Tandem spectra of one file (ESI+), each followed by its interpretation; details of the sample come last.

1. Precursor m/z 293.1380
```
87.044 (4) C4H7O2+
133.028 (8) C8H5O2+
149.023 (57) C8H5O3+
167.034 (7) C8H7O4+
177.055 (3)
189.055 (41) C11H9O3+
193.050 (6) C10H9O4+
207.065 (4)
253.071 (55)
253.107 (100) C13H17O5+ (loss of C3H4)
293.138 (31) C16H21O5+ (precursor)
```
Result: Ion formula probably C16H21O5+. (p = 0.78). Elutes at 777 s.

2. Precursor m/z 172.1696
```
60.044 (1) C2H6NO+
116.107 (12) C6H14NO+ (loss of C4H8)
130.159 (11) C8H20N+ (loss of C2H2O)
172.170 (100) C10H22NO+ (precursor)
```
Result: Likely N,N-Dibutylacetamide, CCCCN(CCCC)C(C)=O (C10H21NO, [M+H]+). (p = 0.71). Elutes at 781 s.
Chance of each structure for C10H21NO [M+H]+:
N,N-Dibutylacetamide, CCCCN(CCCC)C(C)=O: 71%
other: 29%

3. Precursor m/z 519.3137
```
447.293 (100) C21H44NaO8+ (loss of C3H4O2)
448.296 (22)
519.314 (59) C24H48NaO10+ (precursor)
```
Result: Likely formula C24H48O10 ([M+Na]+, ion C24H48NaO10+). Likely class: Carboxylic acids and derivatives. (p = 0.85). Elutes at 784 s.
Chance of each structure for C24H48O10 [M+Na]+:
CC(O)COC(C)COC(C)COC(C)COC(C)COC(C)COC(C)COCCC(=O)O: 22%
CC(O)COC(C)COC(C)COC(C)COC(C)COC(C)COC(C)COC(C)C(=O)O (in silico): 4%
CCCCCCCOCCOCCOCCOCCOCCOCCOCCOCCC(=O)O: 3%
CC(CO)OCC(C)OCC(C)OCC(C)OCC(C)OCC(C)OCC(C)OCCC(=O)O (in silico): 3%
other: 68%

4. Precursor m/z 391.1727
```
69.070 (1) C5H9+
83.049 (1) C5H7O+
107.085 (1) C8H11+
123.081 (1) C8H11O+
135.080 (1) C9H11O+
139.073 (2) C6H12NaO2+
149.023 (14) C8H5O3+
161.097 (1) C11H13O+
163.075 (1) C10H11O2+
171.118 (1)
189.056 (1)
189.091 (1) C12H13O2+
197.095 (1) C14H13O+
207.065 (1) C11H11O4+
211.114 (1)
215.106 (1) C14H15O2+
229.123 (1) C15H17O2+
231.139 (1) C15H19O2+
235.096 (1) C13H15O4+
235.149 (1) C18H19+
243.138 (1) C16H19O2+
257.154 (1)
275.088 (2) C13H16NaO5+
299.164 (1) C19H23O3+ (loss of H5NaO4)
305.065 (2)
305.100 (3)
373.201 (1)
391.174 (100) C19H28NaO7+ (precursor)
```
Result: Ion formula probably C19H28NaO7+. (p = 0.84). Elutes at 788 s.

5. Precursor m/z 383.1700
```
59.049 (23) C3H7O+
149.023 (100) C8H5O3+
163.040 (4)
189.055 (25) C11H9O3+
207.065 (23) C11H11O4+
221.080 (7) C12H13O4+
249.076 (64) C13H13O5+
253.107 (13) C13H17O5+
267.086 (41) C13H15O6+
293.138 (9) C16H21O5+ (loss of C3H6O3)
307.118 (52) C16H19O6+ (loss of C3H8O2)
```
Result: Likely formula C19H26O8 ([M+H]+, ion C19H27O8+). (p = 0.85). Elutes at 789 s.

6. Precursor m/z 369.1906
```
59.049 (16) C3H7O+
117.055 (19) C5H9O3+
149.023 (58) C8H5O3+
163.039 (37) C9H7O3+
167.034 (23) C8H7O4+
189.055 (10) C11H9O3+
193.050 (23) C10H9O4+
207.065 (20) C11H11O4+
235.096 (3)
253.107 (100) C13H17O5+
279.123 (16) C15H19O5+ (loss of C4H10O2)
283.082 (9) C13H15O7+ (loss of C6H14)
293.139 (45) C16H21O5+ (loss of C3H8O2)
```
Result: Likely formula C19H28O7 ([M+H]+, ion C19H29O7+). (p = 0.77). Elutes at 790 s.

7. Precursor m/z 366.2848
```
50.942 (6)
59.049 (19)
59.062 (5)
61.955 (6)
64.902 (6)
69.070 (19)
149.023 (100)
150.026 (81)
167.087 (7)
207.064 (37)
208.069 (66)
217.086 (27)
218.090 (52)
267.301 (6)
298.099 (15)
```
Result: Ion formula probably C18H40NO6+. Elutes at 800 s.

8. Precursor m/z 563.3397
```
149.024 (1)
255.085 (1)
331.209 (1) C15H32NaO6+
371.203 (2) C17H32NaO7+
389.252 (1)
429.244 (2) C20H38NaO8+
447.126 (1)
447.293 (2) C21H44NaO8+
487.288 (1)
490.301 (1)
491.307 (1)
505.335 (21)
506.337 (4)
563.341 (100) C26H52NaO11+ (precursor)
```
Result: Likely formula C26H52O11 ([M+Na]+, ion C26H52NaO11+). (p = 0.80). Elutes at 805 s.
Chance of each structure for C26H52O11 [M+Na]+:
CC(O)COC(C)COC(C)COC(C)COC(C)COC(C)COC(C)COC(C)COCC(=O)O (in silico): 9%
CC(CO)OCC(C)OCC(C)OCC(C)OCC(C)OCC(C)OCC(C)OCC(C)OCC(=O)O (in silico): 6%
other: 85%

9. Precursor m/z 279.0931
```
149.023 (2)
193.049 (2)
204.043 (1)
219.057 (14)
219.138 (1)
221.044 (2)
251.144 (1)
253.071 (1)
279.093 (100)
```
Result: Ion formula C18H16OP+; adduct and structure open. Elutes at 809 s.

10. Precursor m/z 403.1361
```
93.069 (2) C7H9+
107.085 (4) C8H11+
121.101 (3) C9H13+
123.116 (2) C9H15+
133.101 (3) C10H13+
135.080 (2) C9H11O+
137.057 (5) C6H10NaO2+
145.102 (2)
147.080 (2) C10H11O+
161.096 (2) C11H13O+
165.091 (2) C10H13O2+
171.116 (3) C13H15+
175.111 (2) C12H15O+
189.127 (2) C13H17O+
197.095 (2) C14H13O+
213.128 (2) C15H17O+
225.128 (2) C16H17O+
227.107 (2) C15H15O2+
229.123 (2) C15H17O2+
269.152 (3)
280.126 (4)
289.069 (11)
297.184 (2)
303.084 (15) C14H16NaO6+
311.199 (3)
325.179 (2)
339.195 (3)
403.136 (100) C19H24NaO8+ (precursor)
```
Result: Likely formula C19H24O8 ([M+Na]+, ion C19H24NaO8+). (p = 0.87). Elutes at 823 s.

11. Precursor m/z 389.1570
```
107.071 (1) C4H11O3+
107.085 (1) C8H11+
109.064 (2) C7H9O+
119.085 (1) C9H11+
125.874 (1)
137.057 (3) C6H10NaO2+
143.085 (2) C11H11+
147.080 (1) C10H11O+
149.022 (2) C8H5O3+
149.096 (2) C10H13O+
173.096 (2) C12H13O+
175.111 (2) C12H15O+
183.116 (1) C14H15+
184.134 (1)
187.074 (2) C12H11O2+
189.126 (2) C13H17O+
197.096 (2) C14H13O+
203.069 (1) C12H11O3+
203.106 (3) C13H15O2+
254.247 (2)
269.119 (1)
269.152 (2)
289.118 (1)
303.084 (5) C14H16NaO6+ (loss of C5H10O)
325.216 (1)
343.190 (1)
371.184 (2)
389.157 (100) C19H26NaO7+ (precursor)
```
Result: Ion formula probably C19H26NaO7+. (p = 0.82). Elutes at 828 s.

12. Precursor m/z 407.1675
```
119.085 (3) C9H11+
121.101 (3) C9H13+
122.071 (5)
149.023 (8) C8H5O3+
171.116 (3) C13H15+
173.095 (3) C12H13O+
185.095 (3) C13H13O+
186.221 (6)
193.050 (12) C10H9O4+
207.065 (6) C11H11O4+
225.127 (3) C16H17O+
265.111 (7)
321.094 (6) C14H18NaO7+ (loss of C5H10O)
407.167 (100) C19H28NaO8+ (precursor)
```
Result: Likely formula C19H28O8 ([M+Na]+, ion C19H28NaO8+). (p = 0.70). Elutes at 828 s.

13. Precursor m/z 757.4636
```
82.999 (3)
98.096 (6) C6H12N+
112.111 (11) C7H14N+
134.845 (4)
149.023 (4)
159.080 (4)
193.050 (5) C10H9O4+
248.201 (22) C16H26NO+
257.319 (4)
308.222 (12) C18H30NO3+
339.016 (8)
369.797 (4)
387.262 (5)
403.256 (5)
513.329 (6)
529.322 (6)
643.407 (10)
661.426 (17)
662.417 (9)
679.432 (63) C40H59N2O7+ (loss of C2H6O3)
680.432 (18)
697.334 (4)
697.443 (100) C40H61N2O8+ (loss of C2H4O2)
698.446 (39)
721.436 (5)
739.454 (24) C42H63N2O9+ (loss of H2O)
740.449 (9)
757.465 (78) C42H65N2O10+ (precursor)
```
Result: Ion formula probably C42H65N2O10+. A better scan would help confirm this. (p = 0.85). Elutes at 830 s.

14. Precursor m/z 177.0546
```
149.023 (100) C8H5O3+ (loss of C2H4)
```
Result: [M+H-H2O]+ of C10H10O4; probably Monoethyl phthalate, CCOC(=O)c1ccccc1C(=O)O or a near isomer. (p = 0.77). Elutes at 834 s.
Chance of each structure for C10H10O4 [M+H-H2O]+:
Monoethyl phthalate, CCOC(=O)c1ccccc1C(=O)O: 32%
other: 68%

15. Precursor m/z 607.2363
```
149.023 (100) C8H5O3+
157.083 (8) C6H14NaO3+
189.055 (53) C11H9O3+
193.050 (93) C10H9O4+
227.053 (46) C8H12NaO6+
233.081 (16) C13H13O4+
237.072 (6) C10H14NaO5+
255.085 (85) C12H15O6+
277.068 (19) C12H14NaO6+
281.102 (20) C14H17O6+
295.118 (88) C15H19O6+
309.132 (13) C16H21O6+
325.126 (11) C14H22NaO7+
341.065 (26)
353.157 (13) C16H26NaO7+
359.074 (8) C16H16NaO8+
375.069 (41) C16H16NaO9+
375.140 (23) C18H24NaO7+
385.092 (29)
393.115 (10) C17H22NaO9+
393.153 (69) C20H25O8+
394.156 (9)
403.171 (7) C20H28NaO7+
429.117 (23)
473.145 (12)
491.154 (92)
492.159 (14)
607.239 (29) C28H40NaO13+ (precursor)
```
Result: Ion formula probably C28H40NaO13+. A better scan would help confirm this. (p = 0.71). Elutes at 835 s.

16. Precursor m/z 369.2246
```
327.178 (11) C15H28NaO6+ (loss of C3H6)
328.182 (1)
369.225 (100) C18H34NaO6+ (precursor)
```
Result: Likely formula C18H34O6 ([M+Na]+, ion C18H34NaO6+). (p = 0.79). Elutes at 849 s.

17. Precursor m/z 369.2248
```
327.178 (12) C15H28NaO6+ (loss of C3H6)
328.181 (1)
369.225 (100) C18H34NaO6+ (precursor)
```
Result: Likely formula C18H34O6 ([M+Na]+, ion C18H34NaO6+). (p = 0.79). Elutes at 849 s.

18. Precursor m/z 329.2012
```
158.096 (3) C11H12N+
189.078 (7)
190.082 (1)
313.169 (1) C22H21N2+ (loss of CH4)
314.178 (17) C22H22N2+•
315.181 (4)
327.186 (3)
329.201 (100) C23H25N2+ (precursor)
```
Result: Ion formula probably C23H25N2+. (p = 0.87). Elutes at 851 s.

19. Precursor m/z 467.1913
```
59.049 (6) C3H7O+
69.070 (19) C5H9+
149.023 (100) C8H5O3+
167.034 (14) C8H7O4+
189.054 (13) C11H9O3+
207.065 (27) C11H11O4+
217.086 (8) C13H13O3+
235.096 (54) C13H15O4+
236.148 (3)
253.106 (7) C13H17O5+
275.126 (8)
293.138 (14) C16H21O5+
295.042 (3)
351.180 (16) C19H27O6+
391.138 (9) C20H23O8+ (loss of C3H8O2)
467.198 (5)
```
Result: Likely formula C23H30O10 ([M+H]+, ion C23H31O10+). (p = 0.77). Elutes at 851 s.

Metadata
Source given for the study: environmental samples
MS platform: Q Exactive
Preparation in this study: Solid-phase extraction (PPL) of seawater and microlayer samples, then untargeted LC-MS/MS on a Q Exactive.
Run details: material: dissolved organic matter; setting: seaspray mesocosm; extract: solid-phase extraction (PPL)
Project: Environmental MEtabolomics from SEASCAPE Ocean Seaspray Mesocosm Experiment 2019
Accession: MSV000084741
